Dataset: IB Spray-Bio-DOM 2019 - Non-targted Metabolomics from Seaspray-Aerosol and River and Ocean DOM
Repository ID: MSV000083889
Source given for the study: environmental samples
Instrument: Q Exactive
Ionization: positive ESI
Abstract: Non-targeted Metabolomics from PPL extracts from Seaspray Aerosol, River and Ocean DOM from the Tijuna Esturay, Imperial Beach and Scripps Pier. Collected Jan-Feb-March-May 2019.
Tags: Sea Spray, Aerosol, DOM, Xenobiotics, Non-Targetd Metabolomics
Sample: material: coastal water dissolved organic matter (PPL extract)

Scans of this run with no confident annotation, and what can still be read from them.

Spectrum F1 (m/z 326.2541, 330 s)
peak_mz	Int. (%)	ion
99.0806	5.6	C6H11O+
101.0962	2.5
115.0755	9.9	C6H11O2+
116.1071	1.3
117.0911	100.0	C6H13O2+
157.1224	1.7
175.1331	33.2	C9H19O3+
193.1435	1.5
233.1751	9.2	C12H25O4+
309.2276	39.4	C15H33O6+
Interpretation: Tentatively PPG (5), CC(O)COC(C)COC(C)COC(C)COC(C)CO or a related isomer (C15H32O6, [M+NH4]+). Likely class: Organooxygen compounds. Confidence 0.57.
Chance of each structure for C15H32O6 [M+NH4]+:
  33% PPG (5), CC(O)COC(C)COC(C)COC(C)COC(C)CO
  22% OCCCOCCCOCCCOCCCOCCCO
  6% CC(O)COCC(C)OCC(C)OCC(C)OCC(C)O (in silico)
  4% CC(O)COC(C)COCC(C)OCC(C)OCC(C)O
  3% CC(O)COCC(C)OC(C)COCC(C)OC(C)CO
  32% other

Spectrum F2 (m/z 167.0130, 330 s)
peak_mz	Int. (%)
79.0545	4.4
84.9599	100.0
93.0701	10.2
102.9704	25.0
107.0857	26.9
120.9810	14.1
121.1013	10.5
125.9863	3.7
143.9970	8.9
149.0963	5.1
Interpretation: Reads as inorganic or metal-containing ion. A better scan would help confirm this. Confidence 0.78.

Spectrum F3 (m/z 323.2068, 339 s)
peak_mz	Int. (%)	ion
97.0650	5.5	C6H9O+
103.0756	19.8	C5H11O2+
115.0756	28.0	C6H11O2+
116.0789	12.1
131.0705	100.0	C6H11O3+
217.1215	4.9
259.1327	7.1
277.1450	4.6
305.1385	8.1
305.1770	6.6
Interpretation: C15H31O7+; most likely C15H30O7 as [M+H]+. No structure assigned. Confidence 0.81.

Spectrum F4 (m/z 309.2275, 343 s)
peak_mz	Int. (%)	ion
81.0702	71.5	C6H9+
99.0806	100.0	C6H11O+
107.0859	36.2	C8H11+
109.0650	43.0	C7H9O+
117.0912	91.3	C6H13O2+
245.1178	33.0
263.1273	34.7
291.1235	45.5
291.1597	48.6
291.1962	31.1
Interpretation: Best ion formula, uncertain: C15H33O6+. A better scan would help confirm this. Confidence 0.81.
Chance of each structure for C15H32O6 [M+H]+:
  14% PPG (5), CC(O)COC(C)COC(C)COC(C)COC(C)CO
  6% 2-[2-(2-hydroxypropoxy)propoxy]-7-methyloctane-1,5,7-triol, CC(O)COC(C)COC(CO)CCC(O)CC(C)(C)O
  6% CC(O)COC(C)COCC(C)OCC(C)OCC(C)O
  74% other

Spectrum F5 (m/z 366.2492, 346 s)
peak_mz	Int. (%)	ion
75.0444	7.6	C3H7O2+
99.0442	42.9	C5H7O2+
99.0807	8.5	C6H11O+
113.0599	100.0	C6H9O2+
115.0757	14.7	C6H11O2+
131.0704	8.6	C6H11O3+
133.0863	17.4	C6H13O3+
143.1066	8.6	C8H15O2+
321.1926	13.9
331.1552	9.9
Interpretation: C17H36NO7+; most likely C17H32O7 as [M+NH4]+. No structure assigned. Confidence 0.76.

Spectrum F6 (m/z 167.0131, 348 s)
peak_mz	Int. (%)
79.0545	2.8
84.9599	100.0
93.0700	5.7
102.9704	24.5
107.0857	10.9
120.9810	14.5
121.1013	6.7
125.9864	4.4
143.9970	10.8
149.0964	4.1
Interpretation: Reads as inorganic or metal-containing ion. Confidence 0.80.

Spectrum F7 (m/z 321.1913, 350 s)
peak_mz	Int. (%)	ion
81.0702	14.0	C6H9+
87.0442	5.5	C4H7O2+
89.0599	7.2	C4H9O2+
99.0443	100.0	C5H7O2+
99.0806	18.2	C6H11O+
113.0598	15.4	C6H9O2+
143.1069	12.9	C8H15O2+
215.1272	16.0	C11H19O4+
259.1544	8.0	C13H23O5+
303.1602	4.2
Interpretation: C15H29O7+; most likely C15H28O7 as [M+H]+. No structure assigned. Confidence 0.89.

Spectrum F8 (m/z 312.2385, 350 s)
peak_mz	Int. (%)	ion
83.0857	4.3	C6H11+
89.0598	100.0	C4H9O2+
101.0962	16.5	C6H13O+
133.0860	43.1	C6H13O3+
145.1224	20.5	C8H17O2+
151.0966	2.3
177.1123	8.9
189.1487	6.6
239.1492	8.7	C10H23O6+
295.2119	35.6	C14H31O6+
Interpretation: [M+NH4]+ of C14H30O6, probably 2-[2-[2-[2-(2-butoxyethoxy)ethoxy]ethoxy]ethoxy]ethanol, CCCCOCCOCCOCCOCCOCCO. Likely class: Organooxygen compounds. Confidence 0.73.
Chance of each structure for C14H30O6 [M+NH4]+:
  73% 2-[2-[2-[2-(2-butoxyethoxy)ethoxy]ethoxy]ethoxy]ethanol, CCCCOCCOCCOCCOCCOCCO
  27% other

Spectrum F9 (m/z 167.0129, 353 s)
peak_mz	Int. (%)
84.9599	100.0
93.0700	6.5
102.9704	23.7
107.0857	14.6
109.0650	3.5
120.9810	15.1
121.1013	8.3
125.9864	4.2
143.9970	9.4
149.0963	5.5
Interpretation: Probably not a sample metabolite as such: calcium adduct ion, CaC5H7N2O2+. Confidence 0.52.

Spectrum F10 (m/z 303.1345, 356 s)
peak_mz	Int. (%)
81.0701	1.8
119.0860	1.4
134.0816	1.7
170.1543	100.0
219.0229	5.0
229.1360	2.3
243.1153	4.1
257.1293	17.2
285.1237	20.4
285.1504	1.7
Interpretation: The ion is C16H19N2O4+. A better scan would help confirm this. Some main peaks are unassigned, so the spectrum may be mixed.

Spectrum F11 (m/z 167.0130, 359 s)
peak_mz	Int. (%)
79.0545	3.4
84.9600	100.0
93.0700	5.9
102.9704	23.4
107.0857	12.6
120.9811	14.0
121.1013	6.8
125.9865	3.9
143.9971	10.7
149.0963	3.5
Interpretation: Reads as inorganic or metal-containing ion. Confidence 0.80.

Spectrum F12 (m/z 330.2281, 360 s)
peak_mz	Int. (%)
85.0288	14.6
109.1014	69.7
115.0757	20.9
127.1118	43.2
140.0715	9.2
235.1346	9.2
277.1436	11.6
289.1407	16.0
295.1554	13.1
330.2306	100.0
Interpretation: Tentative formulas, best first: C17H32NO5+, score 0.78. The first would be C17H31NO5 as [M+H]+. If C17H32NO5+: peaks explained: 140.0715 C7H10NO2+, 127.1118 C8H15O+, 115.0757 C6H11O2+, 109.1014 C8H13+, 85.0288 C4H5O2+.

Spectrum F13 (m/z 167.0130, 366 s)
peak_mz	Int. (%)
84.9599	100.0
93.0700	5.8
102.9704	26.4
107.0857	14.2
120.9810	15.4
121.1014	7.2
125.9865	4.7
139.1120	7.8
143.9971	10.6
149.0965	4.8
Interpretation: Probably not a sample metabolite as such: calcium adduct ion, CaC5H7N2O2+. Confidence 0.52.

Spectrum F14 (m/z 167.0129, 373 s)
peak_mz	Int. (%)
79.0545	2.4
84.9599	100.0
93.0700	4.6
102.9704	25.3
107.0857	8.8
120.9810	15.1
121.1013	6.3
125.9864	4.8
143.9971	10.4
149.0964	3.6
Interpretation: Reads as inorganic or metal-containing ion. Confidence 0.80.

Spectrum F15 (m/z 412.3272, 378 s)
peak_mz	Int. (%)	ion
99.0806	5.3	C6H11O+
101.0962	3.0
115.0756	12.6	C6H11O2+
117.0912	100.0	C6H13O2+
131.0704	2.7
157.1228	2.6
175.1332	47.4	C9H19O3+
233.1752	18.1
291.2174	2.8
367.2697	33.7	C18H39O7+
Interpretation: Best ion formula, uncertain: C20H46NO7+. Confidence 0.59.
Chance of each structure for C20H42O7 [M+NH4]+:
  32% CCOCC(C)OCC(C)OCC(C)OCC(C)OCC(C)OCC(C)O
  15% CCOC(C)COC(C)COC(C)COC(C)COC(C)COC(C)CO
  53% other

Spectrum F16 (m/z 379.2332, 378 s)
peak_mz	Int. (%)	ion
75.0444	4.1	C3H7O2+
97.0650	5.4	C6H9O+
99.0807	6.0	C6H11O+
113.0599	100.0	C6H9O2+
115.0756	6.8	C6H11O2+
133.0857	5.7	C6H13O3+
269.1539	4.9
315.1593	4.5
333.1702	5.8
361.1637	5.3
Interpretation: Best ion formula, uncertain: C18H35O8+. Another ion of the same compound would help confirm this. Confidence 0.61.

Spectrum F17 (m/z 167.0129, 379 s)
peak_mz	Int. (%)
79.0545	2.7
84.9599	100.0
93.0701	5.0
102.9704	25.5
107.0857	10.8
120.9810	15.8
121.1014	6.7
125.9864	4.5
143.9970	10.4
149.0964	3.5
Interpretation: Reads as inorganic or metal-containing ion. Confidence 0.80.

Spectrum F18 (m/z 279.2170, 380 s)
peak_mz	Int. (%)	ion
85.0651	13.7	C5H9O+
87.0807	100.0	C5H11O+
103.0756	10.9	C5H11O2+
117.0912	23.6	C6H13O2+
145.1225	56.3	C8H17O2+
149.0237	25.7
203.1648	10.8	C11H23O3+
233.1180	10.6
261.1490	12.2
279.2180	28.6	C14H31O5+ (precursor)
Interpretation: Tentatively CCOCC(C)OCC(C)OCC(C)OCC(C)O or a related isomer (C14H30O5, [M+H]+). Likely class: Organooxygen compounds. Confidence 0.50.
Chance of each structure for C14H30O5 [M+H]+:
  37% CCOCC(C)OCC(C)OCC(C)OCC(C)O
  11% 2-[2-[2-(2-ethoxypropoxy)propoxy]propoxy]propan-1-ol, CCOC(C)COC(C)COC(C)COC(C)CO
  52% other

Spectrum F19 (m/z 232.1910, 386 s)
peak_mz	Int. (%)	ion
88.0758	59.9	C4H10NO+
106.0863	100.0	C4H12NO2+
109.1012	1.5
127.1118	2.5
171.1380	33.5	C10H19O2+
214.1803	4.7	C12H24NO2+
232.1909	11.8	C12H26NO3+ (precursor)
Interpretation: [M+H]+ of C12H25NO3, probably N,N-bis(2-hydroxyethyl)octanamide, CCCCCCCC(=O)N(CCO)CCO. Likely class: Fatty Acyls. Confidence 0.78.
Chance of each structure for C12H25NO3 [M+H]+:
  78% N,N-bis(2-hydroxyethyl)octanamide, CCCCCCCC(=O)N(CCO)CCO
  22% other

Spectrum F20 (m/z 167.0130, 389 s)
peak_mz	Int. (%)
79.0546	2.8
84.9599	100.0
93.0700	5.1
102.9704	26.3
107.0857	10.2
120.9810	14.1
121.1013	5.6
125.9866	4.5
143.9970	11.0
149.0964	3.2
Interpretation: Reads as inorganic or metal-containing ion. Confidence 0.80.

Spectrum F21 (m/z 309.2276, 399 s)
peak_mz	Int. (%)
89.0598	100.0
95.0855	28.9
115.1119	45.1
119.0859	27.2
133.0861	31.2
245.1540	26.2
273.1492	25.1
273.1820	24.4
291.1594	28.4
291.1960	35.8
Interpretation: Fragments with one fitting formula: 133.0861 C6H13O3+, 115.1119 C7H15O+, 95.0855 C7H11+, 89.0598 C4H9O2+. Possible markers: 133.0861 (polyethylene glycol unit), 89.0598 (polyethylene glycol unit).

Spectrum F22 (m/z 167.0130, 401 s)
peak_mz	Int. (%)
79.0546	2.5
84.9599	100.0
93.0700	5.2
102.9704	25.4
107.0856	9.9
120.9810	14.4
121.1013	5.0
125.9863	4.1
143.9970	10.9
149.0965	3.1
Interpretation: Reads as inorganic or metal-containing ion. Confidence 0.80.

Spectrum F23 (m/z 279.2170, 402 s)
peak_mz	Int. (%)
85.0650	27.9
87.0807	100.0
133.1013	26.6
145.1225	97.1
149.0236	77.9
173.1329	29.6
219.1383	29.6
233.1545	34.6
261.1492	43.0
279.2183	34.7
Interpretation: Tentatively CCOCC(C)OCC(C)OCC(C)OCC(C)O or a related isomer (C14H30O5, [M+H]+).

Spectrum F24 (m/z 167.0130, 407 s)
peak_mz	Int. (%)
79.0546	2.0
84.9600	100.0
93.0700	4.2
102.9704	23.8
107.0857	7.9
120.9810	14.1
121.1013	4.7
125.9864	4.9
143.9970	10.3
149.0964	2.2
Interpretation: Reads as inorganic or metal-containing ion. Confidence 0.80.

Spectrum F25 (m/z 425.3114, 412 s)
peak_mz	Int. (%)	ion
93.0701	4.6	C7H9+
97.0651	5.5	C6H9O+
99.0807	7.1	C6H11O+
101.0964	6.1	C6H13O+
107.0857	5.7	C8H11+
115.0756	18.6	C6H11O2+
117.0912	100.0	C6H13O2+
175.1334	31.8	C9H19O3+
233.1744	7.7	C12H25O4+
389.2690	4.7
Interpretation: [M+H]+ of C21H44O8; best candidate, uncertain: PPG (7), CC(O)COC(C)COC(C)COC(C)COC(C)COC(C)COC(C)CO. Likely class: Organooxygen compounds. Confidence 0.55.
Chance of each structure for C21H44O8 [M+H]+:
  55% PPG (7), CC(O)COC(C)COC(C)COC(C)COC(C)COC(C)COC(C)CO
  7% CC(O)COCC(C)OCC(C)OCC(C)OCC(C)OCC(C)OCC(C)O
  6% OCCCOCCCOCCCOCCCOCCCOCCCOCCCO
  32% other

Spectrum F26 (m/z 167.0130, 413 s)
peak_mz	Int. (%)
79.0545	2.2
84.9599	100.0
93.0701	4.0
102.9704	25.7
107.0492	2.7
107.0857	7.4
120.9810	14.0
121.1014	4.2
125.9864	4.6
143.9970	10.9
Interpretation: Reads as inorganic or metal-containing ion. Confidence 0.80.

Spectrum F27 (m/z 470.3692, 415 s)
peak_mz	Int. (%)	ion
99.0808	4.9	C6H11O+
101.0963	4.4	C6H13O+
115.0755	11.9	C6H11O2+
117.0912	100.0	C6H13O2+
158.1180	3.9
175.1332	52.4	C9H19O3+
233.1754	17.9	C12H25O4+
251.1854	3.4
291.2165	3.7
425.3113	18.0	C21H45O8+
Interpretation: C23H52NO8+; most likely C23H48O8 as [M+NH4]+. No structure assigned. A better scan would help confirm this. Confidence 0.87.
Chance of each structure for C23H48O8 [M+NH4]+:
  19% CCOC(C)COC(C)COC(C)COC(C)COC(C)COC(C)COC(C)CO
  18% CCOCC(C)OCC(C)OCC(C)OCC(C)OCC(C)OCC(C)OCC(C)O
  63% other

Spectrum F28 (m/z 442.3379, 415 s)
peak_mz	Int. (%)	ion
99.0806	5.5	C6H11O+
101.0962	4.3	C6H13O+
115.0755	12.9	C6H11O2+
117.0911	100.0	C6H13O2+
157.1226	2.4
175.1331	45.8	C9H19O3+
233.1751	14.0	C12H25O4+
251.1858	2.7
291.2169	2.7
425.3115	10.7	C21H45O8+
Interpretation: [M+NH4]+ of C21H44O8; best candidate, uncertain: PPG (7), CC(O)COC(C)COC(C)COC(C)COC(C)COC(C)COC(C)CO. Likely class: Organooxygen compounds. Confidence 0.67.
Chance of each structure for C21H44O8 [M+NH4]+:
  67% PPG (7), CC(O)COC(C)COC(C)COC(C)COC(C)COC(C)COC(C)CO
  4% CC(O)COCC(C)OCC(C)OCC(C)OCC(C)OCC(C)OCC(C)O
  29% other

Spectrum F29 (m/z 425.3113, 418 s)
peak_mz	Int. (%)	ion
81.0702	1.4
97.0649	2.1
99.0806	6.4	C6H11O+
101.0962	4.5	C6H13O+
115.0755	12.8	C6H11O2+
117.0911	100.0	C6H13O2+
157.1225	2.8
175.1331	31.3	C9H19O3+
233.1750	6.4	C12H25O4+
345.2255	1.6
Interpretation: [M+H]+ of C21H44O8; best candidate, uncertain: PPG (7), CC(O)COC(C)COC(C)COC(C)COC(C)COC(C)COC(C)CO. Likely class: Organooxygen compounds. Confidence 0.57.
Chance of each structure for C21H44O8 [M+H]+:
  57% PPG (7), CC(O)COC(C)COC(C)COC(C)COC(C)COC(C)COC(C)CO
  7% CC(O)COCC(C)OCC(C)OCC(C)OCC(C)OCC(C)OCC(C)O
  6% OCCCOCCCOCCCOCCCOCCCOCCCOCCCO
  30% other

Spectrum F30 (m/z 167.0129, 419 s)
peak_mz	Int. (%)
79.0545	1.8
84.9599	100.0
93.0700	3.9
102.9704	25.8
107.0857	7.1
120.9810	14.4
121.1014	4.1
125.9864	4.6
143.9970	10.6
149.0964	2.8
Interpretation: Reads as inorganic or metal-containing ion. Confidence 0.80.
